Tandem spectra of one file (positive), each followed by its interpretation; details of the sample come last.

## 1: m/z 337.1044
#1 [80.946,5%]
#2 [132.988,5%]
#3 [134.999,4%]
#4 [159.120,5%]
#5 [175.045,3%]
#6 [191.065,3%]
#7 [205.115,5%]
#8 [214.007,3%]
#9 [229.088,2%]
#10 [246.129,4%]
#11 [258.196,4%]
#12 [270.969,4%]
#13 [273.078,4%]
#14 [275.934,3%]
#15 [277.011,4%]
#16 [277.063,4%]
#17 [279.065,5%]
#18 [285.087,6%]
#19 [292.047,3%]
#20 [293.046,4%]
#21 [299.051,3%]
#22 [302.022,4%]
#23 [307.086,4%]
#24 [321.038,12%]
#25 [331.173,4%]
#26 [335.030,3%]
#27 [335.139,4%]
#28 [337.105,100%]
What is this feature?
Ion formula probably C18H18NaO5+. This ion alone may not settle the call. Retention 7.0 min.

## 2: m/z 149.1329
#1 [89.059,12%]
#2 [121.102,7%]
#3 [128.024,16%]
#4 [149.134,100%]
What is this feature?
Ion formula probably C11H17+. A better scan would help confirm this. Retention 7.0 min.

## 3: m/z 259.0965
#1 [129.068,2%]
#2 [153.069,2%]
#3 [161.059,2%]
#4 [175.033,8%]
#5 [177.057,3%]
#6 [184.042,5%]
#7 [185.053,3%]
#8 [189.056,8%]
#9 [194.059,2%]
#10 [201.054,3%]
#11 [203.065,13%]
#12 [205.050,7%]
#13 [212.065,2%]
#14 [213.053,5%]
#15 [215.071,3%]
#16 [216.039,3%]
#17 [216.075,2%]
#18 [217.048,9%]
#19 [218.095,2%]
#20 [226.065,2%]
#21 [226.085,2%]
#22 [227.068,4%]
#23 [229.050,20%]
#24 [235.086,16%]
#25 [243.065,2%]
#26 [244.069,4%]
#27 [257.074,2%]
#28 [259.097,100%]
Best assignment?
Assigned ions: 229.050 C13H9O4+, 213.053 C13H9O3+, 205.050 C11H9O4+, 189.056 C11H9O3+. Likely formula C15H14O4 ([M+H]+, ion C15H15O4+). Retention 7.0 min.

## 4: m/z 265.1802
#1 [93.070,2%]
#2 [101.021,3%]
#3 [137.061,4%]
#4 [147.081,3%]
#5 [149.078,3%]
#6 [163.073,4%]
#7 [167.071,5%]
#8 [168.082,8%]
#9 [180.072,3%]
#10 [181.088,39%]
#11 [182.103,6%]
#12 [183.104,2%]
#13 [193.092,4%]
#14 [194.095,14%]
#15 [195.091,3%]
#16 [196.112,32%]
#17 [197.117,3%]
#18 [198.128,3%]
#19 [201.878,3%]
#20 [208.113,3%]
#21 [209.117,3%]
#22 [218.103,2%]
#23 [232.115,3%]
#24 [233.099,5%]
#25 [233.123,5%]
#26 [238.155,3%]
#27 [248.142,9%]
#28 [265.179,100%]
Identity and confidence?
Ion formula probably C16H25O3+. A better scan would help confirm this. Retention 7.1 min.

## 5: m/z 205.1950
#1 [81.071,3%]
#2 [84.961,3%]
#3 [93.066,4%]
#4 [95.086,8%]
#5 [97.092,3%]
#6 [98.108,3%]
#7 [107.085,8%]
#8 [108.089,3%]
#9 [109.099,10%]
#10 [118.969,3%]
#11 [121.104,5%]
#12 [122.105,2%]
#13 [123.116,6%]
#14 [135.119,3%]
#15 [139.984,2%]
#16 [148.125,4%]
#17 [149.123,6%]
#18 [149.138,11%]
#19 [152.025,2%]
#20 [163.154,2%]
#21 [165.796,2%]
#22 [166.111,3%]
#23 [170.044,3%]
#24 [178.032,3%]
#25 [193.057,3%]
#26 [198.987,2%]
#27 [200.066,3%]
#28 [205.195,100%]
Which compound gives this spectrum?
The ion is C15H25+. Retention 7.1 min.

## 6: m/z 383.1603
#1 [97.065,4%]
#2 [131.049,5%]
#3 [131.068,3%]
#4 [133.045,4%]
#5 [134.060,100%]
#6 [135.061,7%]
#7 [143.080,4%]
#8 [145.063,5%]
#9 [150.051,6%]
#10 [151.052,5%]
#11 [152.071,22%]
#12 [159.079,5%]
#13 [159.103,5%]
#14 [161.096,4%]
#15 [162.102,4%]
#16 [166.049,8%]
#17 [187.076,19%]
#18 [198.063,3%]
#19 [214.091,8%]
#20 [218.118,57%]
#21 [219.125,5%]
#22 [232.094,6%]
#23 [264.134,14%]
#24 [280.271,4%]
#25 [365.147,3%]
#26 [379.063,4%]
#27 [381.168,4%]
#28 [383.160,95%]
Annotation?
Likely formula C21H22N2O5 ([M+H]+, ion C21H23N2O5+). Retention 7.1 min.

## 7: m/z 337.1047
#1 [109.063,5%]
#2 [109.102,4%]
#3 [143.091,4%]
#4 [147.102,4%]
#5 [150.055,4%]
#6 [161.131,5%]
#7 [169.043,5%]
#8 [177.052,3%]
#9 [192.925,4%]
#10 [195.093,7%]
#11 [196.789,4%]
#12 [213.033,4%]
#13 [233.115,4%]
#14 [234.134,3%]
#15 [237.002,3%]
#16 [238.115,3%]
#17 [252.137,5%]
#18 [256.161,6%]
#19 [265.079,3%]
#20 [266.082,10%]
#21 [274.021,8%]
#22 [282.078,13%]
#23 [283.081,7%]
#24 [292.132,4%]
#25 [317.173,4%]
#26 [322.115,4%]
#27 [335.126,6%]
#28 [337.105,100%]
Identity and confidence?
Ion formula probably C18H18NaO5+. This ion alone may not settle the call. Retention 7.2 min.

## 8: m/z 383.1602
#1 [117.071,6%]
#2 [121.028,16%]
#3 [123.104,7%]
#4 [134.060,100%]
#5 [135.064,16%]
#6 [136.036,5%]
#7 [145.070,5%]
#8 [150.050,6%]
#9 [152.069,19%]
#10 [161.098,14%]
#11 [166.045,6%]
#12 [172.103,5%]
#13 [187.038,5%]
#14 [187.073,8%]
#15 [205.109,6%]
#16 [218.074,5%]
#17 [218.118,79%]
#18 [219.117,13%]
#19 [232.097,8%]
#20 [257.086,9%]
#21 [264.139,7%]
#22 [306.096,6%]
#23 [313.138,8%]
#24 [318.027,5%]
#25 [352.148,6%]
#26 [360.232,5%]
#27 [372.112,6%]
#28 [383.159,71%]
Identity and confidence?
Assigned ions: 218.118 C13H16NO2+, 134.060 C8H8NO+, 121.028 C7H5O2+. Likely formula C21H22N2O5 ([M+H]+, ion C21H23N2O5+). Retention 7.2 min.

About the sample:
Sample origin: Citrus sinensis
Acquired on: maXis 4G
Preparation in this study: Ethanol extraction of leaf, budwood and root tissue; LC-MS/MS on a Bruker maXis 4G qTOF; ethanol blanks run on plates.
Disease rating: 3
Genotype: rootstock Swingle
Health: Sick
Setting: orchard grove
Extract: ethanol
Material: Roots
Strain: Hamlin scion
Study: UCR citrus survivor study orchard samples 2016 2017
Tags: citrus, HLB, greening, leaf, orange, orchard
